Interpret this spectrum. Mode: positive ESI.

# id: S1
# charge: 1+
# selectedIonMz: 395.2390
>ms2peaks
105.0698[0.01] C8H9+
139.0367[0.01] C5H8NaO3+
155.0698[0.01] C8H11O3+
184.0423[0.01]
231.1363[0.01]
249.1455[0.01] C13H22NaO3+ (loss of C7H14O3)
257.0430[0.01]
279.1922[0.09] C15H28NaO3+ (loss of C5H8O3)
359.2201[0.01]
363.1284[0.02]
377.1031[0.02]
377.2286[0.04] C20H34NaO5+ (loss of H2O)
377.2783[0.02]
395.2397[1.00] C20H36NaO6+ precursor
END
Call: Likely formula C20H36O6 ([M+Na]+, ion C20H36NaO6+). Retention 680 s.

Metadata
Organism: Homo sapiens
Preparation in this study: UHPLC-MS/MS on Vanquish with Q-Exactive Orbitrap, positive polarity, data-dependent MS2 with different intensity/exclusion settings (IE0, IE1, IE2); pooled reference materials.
Material: stool
Treatment: vegan diet
Method: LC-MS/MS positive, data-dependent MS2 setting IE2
Extract: wet
Dataset: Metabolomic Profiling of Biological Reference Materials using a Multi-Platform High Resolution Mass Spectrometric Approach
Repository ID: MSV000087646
